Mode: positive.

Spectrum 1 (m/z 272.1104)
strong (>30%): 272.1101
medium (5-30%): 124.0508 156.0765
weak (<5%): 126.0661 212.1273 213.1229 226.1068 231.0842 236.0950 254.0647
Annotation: Small ions: 156.0765 C6H10N3O2+, 126.0661 C5H8N3O+, 124.0508 C5H6N3O+. Formula: undetermined. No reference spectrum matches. Retention time: 55 s.

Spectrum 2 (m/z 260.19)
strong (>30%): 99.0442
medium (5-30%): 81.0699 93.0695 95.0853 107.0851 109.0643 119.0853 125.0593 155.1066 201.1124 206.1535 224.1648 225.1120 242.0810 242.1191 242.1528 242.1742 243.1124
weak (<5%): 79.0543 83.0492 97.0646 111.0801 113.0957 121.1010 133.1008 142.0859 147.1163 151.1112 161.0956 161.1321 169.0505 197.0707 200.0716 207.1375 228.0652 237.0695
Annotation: Small ions: 95.0853 C7H11+, 81.0699 C6H9+. Formula: undetermined. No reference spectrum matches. Retention time: 255 s.

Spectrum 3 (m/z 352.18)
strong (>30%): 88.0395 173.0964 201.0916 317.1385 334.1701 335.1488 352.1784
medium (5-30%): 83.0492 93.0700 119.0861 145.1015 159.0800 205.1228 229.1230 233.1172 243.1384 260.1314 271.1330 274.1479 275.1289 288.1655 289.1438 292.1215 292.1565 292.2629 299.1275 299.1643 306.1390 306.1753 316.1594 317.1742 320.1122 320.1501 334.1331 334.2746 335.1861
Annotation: Reads as calcium adduct ion (CaC17H30NO4+). Retention time: 371 s.

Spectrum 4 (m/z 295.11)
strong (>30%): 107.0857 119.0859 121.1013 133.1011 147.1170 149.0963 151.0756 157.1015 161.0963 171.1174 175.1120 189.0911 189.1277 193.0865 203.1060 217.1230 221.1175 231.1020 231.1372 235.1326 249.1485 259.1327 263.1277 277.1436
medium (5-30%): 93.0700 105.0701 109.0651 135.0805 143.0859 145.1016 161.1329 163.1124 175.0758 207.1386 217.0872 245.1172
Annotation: Small ions: 171.1174 C13H15+, 163.1124 C11H15O+, 161.1329 C12H17+, 149.0963 C10H13O+, 147.1170 C11H15+, 143.0859 C11H11+, 135.0805 C9H11O+, 121.1013 C9H13+, 119.0859 C9H11+, 109.0651 C7H9O+, 107.0857 C8H11+, 105.0701 C8H9+, 93.0700 C7H9+. Formula: undetermined. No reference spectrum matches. Retention time: 452 s.

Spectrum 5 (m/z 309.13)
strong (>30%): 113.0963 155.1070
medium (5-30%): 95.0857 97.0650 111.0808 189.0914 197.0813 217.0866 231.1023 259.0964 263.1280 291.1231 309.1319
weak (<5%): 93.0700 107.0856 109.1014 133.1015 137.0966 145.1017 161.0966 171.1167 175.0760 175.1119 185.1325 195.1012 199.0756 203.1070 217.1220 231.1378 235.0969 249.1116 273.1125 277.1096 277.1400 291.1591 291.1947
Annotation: Small ions: 155.1070 C9H15O2+, 113.0963 C7H13O+, 111.0808 C7H11O+, 97.0650 C6H9O+, 95.0857 C7H11+. Formula: undetermined. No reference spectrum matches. Retention time: 469 s.

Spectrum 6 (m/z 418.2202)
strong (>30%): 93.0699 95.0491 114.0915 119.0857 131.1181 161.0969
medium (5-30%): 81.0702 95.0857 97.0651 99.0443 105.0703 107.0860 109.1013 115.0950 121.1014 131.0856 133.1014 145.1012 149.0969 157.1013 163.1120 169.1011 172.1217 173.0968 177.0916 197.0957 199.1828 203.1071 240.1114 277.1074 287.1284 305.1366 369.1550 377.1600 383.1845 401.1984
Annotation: Small ions: 169.1011 C13H13+, 163.1120 C11H15O+, 149.0969 C10H13O+, 131.1181 C6H15N2O+, 131.0856 C10H11+, 121.1014 C9H13+, 119.0857 C9H11+, 114.0915 C6H12NO+, 109.1013 C8H13+, 107.0860 C8H11+, 105.0703 C8H9+, 99.0443 C5H7O2+, 97.0651 C6H9O+, 95.0857 C7H11+, 95.0491 C6H7O+, 93.0699 C7H9+, 81.0702 C6H9+. Formula: undetermined. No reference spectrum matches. Retention time: 489 s.

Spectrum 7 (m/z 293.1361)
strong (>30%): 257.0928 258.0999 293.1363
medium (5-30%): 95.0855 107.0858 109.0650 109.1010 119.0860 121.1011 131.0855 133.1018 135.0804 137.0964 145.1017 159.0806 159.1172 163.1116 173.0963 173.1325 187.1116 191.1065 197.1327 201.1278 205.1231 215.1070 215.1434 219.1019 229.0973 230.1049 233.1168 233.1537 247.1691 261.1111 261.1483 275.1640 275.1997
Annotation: Small ions: 137.0964 C9H13O+, 135.0804 C9H11O+, 131.0855 C10H11+, 121.1011 C9H13+, 119.0860 C9H11+, 109.1010 C8H13+, 109.0650 C7H9O+, 107.0858 C8H11+, 95.0855 C7H11+. Formula: undetermined. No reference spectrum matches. Retention time: 505 s.

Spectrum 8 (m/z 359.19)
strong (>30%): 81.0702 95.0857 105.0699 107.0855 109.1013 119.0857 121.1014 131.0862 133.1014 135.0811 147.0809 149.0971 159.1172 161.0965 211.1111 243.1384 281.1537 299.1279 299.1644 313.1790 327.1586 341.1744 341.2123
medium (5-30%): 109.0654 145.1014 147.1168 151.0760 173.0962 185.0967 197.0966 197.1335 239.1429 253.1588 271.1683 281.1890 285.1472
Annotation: Small ions: 151.0760 C9H11O2+, 147.1168 C11H15+, 135.0811 C9H11O+, 131.0862 C10H11+, 121.1014 C9H13+, 119.0857 C9H11+, 109.1013 C8H13+, 109.0654 C7H9O+, 107.0855 C8H11+, 105.0699 C8H9+, 95.0857 C7H11+, 81.0702 C6H9+. Formula: undetermined. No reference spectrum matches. Retention time: 537 s.

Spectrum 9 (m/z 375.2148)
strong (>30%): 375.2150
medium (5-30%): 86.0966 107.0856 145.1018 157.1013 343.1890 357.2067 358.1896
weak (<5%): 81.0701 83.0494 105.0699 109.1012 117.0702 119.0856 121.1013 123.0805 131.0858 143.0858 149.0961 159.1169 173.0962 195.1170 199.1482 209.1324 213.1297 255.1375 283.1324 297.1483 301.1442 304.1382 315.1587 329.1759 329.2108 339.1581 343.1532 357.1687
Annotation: Small ions: 149.0961 C10H13O+, 143.0858 C11H11+, 131.0858 C10H11+, 123.0805 C8H11O+, 121.1013 C9H13+, 119.0856 C9H11+, 117.0702 C9H9+, 109.1012 C8H13+, 107.0856 C8H11+, 105.0699 C8H9+, 86.0966 C5H12N+, 83.0494 C5H7O+, 81.0701 C6H9+. Often a marker: 86.0966 (leucine or isoleucine immonium); isomers are possible. Formula: undetermined. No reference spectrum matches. Retention time: 553 s.

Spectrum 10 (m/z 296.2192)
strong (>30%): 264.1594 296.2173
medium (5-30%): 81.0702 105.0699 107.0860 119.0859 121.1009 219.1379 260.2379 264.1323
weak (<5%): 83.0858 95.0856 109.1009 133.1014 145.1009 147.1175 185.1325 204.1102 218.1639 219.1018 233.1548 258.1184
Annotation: Small ions: 95.0856 C7H11+, 83.0858 C6H11+, 81.0702 C6H9+. Formula: undetermined. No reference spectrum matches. Retention time: 560 s.

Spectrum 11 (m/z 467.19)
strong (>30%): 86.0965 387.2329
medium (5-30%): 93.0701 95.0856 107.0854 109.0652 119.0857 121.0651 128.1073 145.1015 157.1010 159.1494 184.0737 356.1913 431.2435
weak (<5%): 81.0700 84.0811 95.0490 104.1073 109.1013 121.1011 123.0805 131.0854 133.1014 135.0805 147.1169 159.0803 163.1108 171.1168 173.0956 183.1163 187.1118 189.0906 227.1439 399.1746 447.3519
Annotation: Small ions: 159.1494 C8H19N2O+, 128.1073 C7H14NO+, 121.0651 C8H9O+, 119.0857 C9H11+, 109.0652 C7H9O+, 107.0854 C8H11+, 95.0856 C7H11+, 93.0701 C7H9+, 86.0965 C5H12N+. Formula: undetermined. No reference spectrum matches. Retention time: 567 s.

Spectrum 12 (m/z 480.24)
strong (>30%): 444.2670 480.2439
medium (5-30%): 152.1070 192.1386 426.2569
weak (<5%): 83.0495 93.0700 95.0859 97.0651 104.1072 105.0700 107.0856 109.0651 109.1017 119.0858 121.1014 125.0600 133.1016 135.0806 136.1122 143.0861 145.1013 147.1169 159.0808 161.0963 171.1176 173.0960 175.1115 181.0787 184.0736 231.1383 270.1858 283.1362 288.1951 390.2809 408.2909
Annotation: Small ions: 152.1070 C9H14NO+, 119.0858 C9H11+, 107.0856 C8H11+, 104.1072 C5H14NO+. Formula: undetermined. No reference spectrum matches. Retention time: 580 s.

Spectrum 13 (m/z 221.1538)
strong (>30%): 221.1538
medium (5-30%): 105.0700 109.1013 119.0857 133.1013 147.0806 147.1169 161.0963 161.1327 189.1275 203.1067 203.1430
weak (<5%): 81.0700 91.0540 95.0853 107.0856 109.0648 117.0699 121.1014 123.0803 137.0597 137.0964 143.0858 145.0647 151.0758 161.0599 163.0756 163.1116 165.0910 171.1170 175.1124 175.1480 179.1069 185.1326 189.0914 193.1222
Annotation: Small ions: 161.1327 C12H17+, 147.1169 C11H15+, 137.0964 C9H13O+, 121.1014 C9H13+, 119.0857 C9H11+, 117.0699 C9H9+, 109.1013 C8H13+, 109.0648 C7H9O+, 107.0856 C8H11+, 105.0700 C8H9+, 95.0853 C7H11+, 91.0540 C7H7+, 81.0700 C6H9+. Formula: undetermined. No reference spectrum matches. Retention time: 595 s.

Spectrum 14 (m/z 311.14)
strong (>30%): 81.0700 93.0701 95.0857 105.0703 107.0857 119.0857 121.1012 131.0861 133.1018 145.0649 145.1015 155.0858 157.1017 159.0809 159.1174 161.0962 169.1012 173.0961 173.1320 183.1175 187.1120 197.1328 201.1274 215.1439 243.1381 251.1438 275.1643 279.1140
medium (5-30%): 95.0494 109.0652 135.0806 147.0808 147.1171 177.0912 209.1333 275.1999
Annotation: Small ions: 173.1320 C13H17+, 169.1012 C13H13+, 155.0858 C12H11+, 147.1171 C11H15+, 135.0806 C9H11O+, 131.0861 C10H11+, 121.1012 C9H13+, 119.0857 C9H11+, 109.0652 C7H9O+, 107.0857 C8H11+, 105.0703 C8H9+, 95.0857 C7H11+, 95.0494 C6H7O+, 93.0701 C7H9+, 81.0700 C6H9+. Formula: undetermined. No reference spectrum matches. Retention time: 603 s.

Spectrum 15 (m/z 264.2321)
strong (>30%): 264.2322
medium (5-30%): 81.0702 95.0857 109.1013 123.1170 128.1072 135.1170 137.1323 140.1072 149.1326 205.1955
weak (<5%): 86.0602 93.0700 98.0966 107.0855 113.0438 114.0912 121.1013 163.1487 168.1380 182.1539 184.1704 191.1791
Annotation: Small ions: 149.1326 C11H17+, 140.1072 C8H14NO+, 137.1323 C10H17+, 135.1170 C10H15+, 128.1072 C7H14NO+, 123.1170 C9H15+, 121.1013 C9H13+, 109.1013 C8H13+, 107.0855 C8H11+, 98.0966 C6H12N+, 95.0857 C7H11+, 81.0702 C6H9+. Formula: undetermined. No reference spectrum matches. Retention time: 626 s.

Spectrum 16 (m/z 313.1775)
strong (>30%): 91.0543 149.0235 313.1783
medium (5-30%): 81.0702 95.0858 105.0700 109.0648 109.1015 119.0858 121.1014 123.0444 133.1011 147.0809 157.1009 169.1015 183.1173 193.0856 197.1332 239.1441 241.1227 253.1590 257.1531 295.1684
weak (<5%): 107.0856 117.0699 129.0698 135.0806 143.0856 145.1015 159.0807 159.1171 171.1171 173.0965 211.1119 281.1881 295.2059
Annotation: Small ions: 123.0444 C7H7O2+, 121.1014 C9H13+, 119.0858 C9H11+, 109.1015 C8H13+, 109.0648 C7H9O+, 105.0700 C8H9+, 95.0858 C7H11+, 91.0543 C7H7+, 81.0702 C6H9+. Often a marker: 91.0543 (benzyl or tropylium); isomers are possible. Formula: undetermined. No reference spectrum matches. Retention time: 631 s.

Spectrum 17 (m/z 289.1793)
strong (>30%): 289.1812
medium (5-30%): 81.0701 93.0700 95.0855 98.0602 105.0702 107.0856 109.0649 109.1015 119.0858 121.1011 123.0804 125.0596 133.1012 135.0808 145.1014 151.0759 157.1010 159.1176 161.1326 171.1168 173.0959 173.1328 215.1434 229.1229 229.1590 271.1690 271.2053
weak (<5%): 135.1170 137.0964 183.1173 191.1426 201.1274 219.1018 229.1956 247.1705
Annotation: Small ions: 173.1328 C13H17+, 171.1168 C13H15+, 161.1326 C12H17+, 151.0759 C9H11O2+, 137.0964 C9H13O+, 135.1170 C10H15+, 135.0808 C9H11O+, 123.0804 C8H11O+, 121.1011 C9H13+, 119.0858 C9H11+, 109.1015 C8H13+, 109.0649 C7H9O+, 107.0856 C8H11+, 105.0702 C8H9+, 98.0602 C5H8NO+, 95.0855 C7H11+, 93.0700 C7H9+, 81.0701 C6H9+. Formula: undetermined. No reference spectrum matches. Retention time: 635 s.

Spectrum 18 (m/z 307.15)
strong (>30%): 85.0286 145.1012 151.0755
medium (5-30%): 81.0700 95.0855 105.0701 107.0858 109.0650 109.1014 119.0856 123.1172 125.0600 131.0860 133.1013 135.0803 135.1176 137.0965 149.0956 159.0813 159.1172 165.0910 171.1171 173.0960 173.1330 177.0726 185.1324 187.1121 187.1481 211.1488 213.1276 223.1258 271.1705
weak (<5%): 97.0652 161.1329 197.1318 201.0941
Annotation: Small ions: 171.1171 C13H15+, 137.0965 C9H13O+, 135.1176 C10H15+, 131.0860 C10H11+, 125.0600 C7H9O2+, 119.0856 C9H11+, 109.1014 C8H13+, 109.0650 C7H9O+, 107.0858 C8H11+, 105.0701 C8H9+, 95.0855 C7H11+, 85.0286 C4H5O2+, 81.0700 C6H9+. Formula: undetermined. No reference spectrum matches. Retention time: 647 s.

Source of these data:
Source given for the study: environmental samples
Instrument: Q Exactive
Extract: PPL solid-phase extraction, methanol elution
Latitude and longitude as deposited: 34.85 N, 121.53 W
Material: seawater dissolved organic matter
Method: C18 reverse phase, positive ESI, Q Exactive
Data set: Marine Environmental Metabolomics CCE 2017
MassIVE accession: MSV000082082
